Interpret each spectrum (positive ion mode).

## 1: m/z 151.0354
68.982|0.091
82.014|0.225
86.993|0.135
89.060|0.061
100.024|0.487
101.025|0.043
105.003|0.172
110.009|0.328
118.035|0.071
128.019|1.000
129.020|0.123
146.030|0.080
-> Reads as magnesium adduct ion (MgC5H7N2O2+). RT 4.4 min.

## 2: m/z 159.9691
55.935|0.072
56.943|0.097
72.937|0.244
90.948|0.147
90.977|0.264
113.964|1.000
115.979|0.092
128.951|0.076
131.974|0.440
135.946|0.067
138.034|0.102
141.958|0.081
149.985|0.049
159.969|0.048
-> Likely inorganic or metal-containing ion. RT 4.4 min.

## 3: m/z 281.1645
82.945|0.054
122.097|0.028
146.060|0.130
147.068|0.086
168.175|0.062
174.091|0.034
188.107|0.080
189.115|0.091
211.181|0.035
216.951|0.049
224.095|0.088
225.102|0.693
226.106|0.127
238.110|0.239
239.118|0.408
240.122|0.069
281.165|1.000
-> Tentative composition C18H21N2O+. RT 4.5 min.
Peak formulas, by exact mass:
122.097 = C8H12N+ (loss of C10H9NO)
146.060 = C9H8NO+ (loss of C9H13N)
147.068 = C9H9NO+•
174.091 = C11H12NO+ (loss of C7H9N)
188.107 = C12H14NO+ (loss of C6H7N)
189.115 = C12H15NO+•
224.095 = C14H12N2O+•
225.102 = C14H13N2O+ (loss of C4H8)
238.110 = C15H14N2O+•
239.118 = C15H15N2O+ (loss of C3H6)
281.165 = precursor

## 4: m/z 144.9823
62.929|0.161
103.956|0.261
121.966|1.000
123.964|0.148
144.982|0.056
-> Likely inorganic or metal-containing ion. RT 4.5 min.

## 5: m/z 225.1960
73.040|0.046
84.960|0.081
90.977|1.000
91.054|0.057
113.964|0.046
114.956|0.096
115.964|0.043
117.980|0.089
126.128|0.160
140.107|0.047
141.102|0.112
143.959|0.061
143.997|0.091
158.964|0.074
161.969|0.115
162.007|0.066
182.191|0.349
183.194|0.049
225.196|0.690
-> Tentative composition C13H25N2O+. This spectrum alone may not be enough to confirm it. RT 4.5 min.

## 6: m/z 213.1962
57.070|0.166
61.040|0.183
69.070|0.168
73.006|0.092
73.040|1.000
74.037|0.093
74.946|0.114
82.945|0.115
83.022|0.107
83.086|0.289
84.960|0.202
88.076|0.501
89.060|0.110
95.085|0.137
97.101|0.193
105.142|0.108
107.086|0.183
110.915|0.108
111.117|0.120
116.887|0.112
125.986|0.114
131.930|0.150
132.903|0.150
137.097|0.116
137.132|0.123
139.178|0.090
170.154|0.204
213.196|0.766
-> Likely formula C12H24N2O ([M+H]+, ion C12H25N2O+). RT 4.5 min.
Peak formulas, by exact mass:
57.070 = C4H9+ (loss of C8H16N2O)
69.070 = C5H9+ (loss of C7H16N2O)
73.040 = C2H5N2O+ (loss of C10H20)
83.086 = C6H11+ (loss of C6H14N2O)
88.076 = C4H10NO+ (loss of C8H15N)
95.085 = C7H11+ (loss of C5H14N2O)
97.101 = C7H13+ (loss of C5H12N2O)
107.086 = C8H11+ (loss of C4H14N2O)
111.117 = C8H15+ (loss of C4H10N2O)
137.132 = C10H17+ (loss of C2H8N2O)
170.154 = C10H20NO+ (loss of C2H5N)
213.196 = precursor
Ranked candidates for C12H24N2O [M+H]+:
C=CCCCCCCCCCNC(N)=O (in silico): 0.10
something else: 0.90

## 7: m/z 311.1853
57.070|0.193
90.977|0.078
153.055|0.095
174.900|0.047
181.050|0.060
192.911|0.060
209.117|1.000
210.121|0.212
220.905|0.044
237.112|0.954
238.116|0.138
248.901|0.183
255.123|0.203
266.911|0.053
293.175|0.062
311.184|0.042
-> Likely formula C17H26O5 ([M+H]+, ion C17H27O5+). RT 4.6 min.
Peak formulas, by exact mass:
57.070 = C4H9+
153.055 = C8H9O3+ (loss of C9H18O2)
181.050 = C9H9O4+ (loss of C8H18O)
209.117 = C12H17O3+ (loss of C5H10O2)
237.112 = C13H17O4+ (loss of C4H10O)
255.123 = C13H19O5+ (loss of C4H8)
293.175 = C17H25O4+ (loss of H2O)
311.184 = precursor

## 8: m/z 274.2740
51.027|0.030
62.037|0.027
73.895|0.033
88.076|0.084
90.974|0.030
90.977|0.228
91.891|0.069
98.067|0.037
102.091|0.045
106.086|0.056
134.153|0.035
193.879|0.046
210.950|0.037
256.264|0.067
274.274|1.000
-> Ion formula C16H36NO2+; adduct and structure open. RT 4.6 min.

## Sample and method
Organism or sample type: Homo sapiens
MS platform: Q Exactive
Study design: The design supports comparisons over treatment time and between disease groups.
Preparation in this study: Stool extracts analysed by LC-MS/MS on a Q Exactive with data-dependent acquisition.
Material: feces
Time: week 14
Clinical group: inflammatory bowel disease
Study: Untargeted Metabolomics Samples UCSD
Accession: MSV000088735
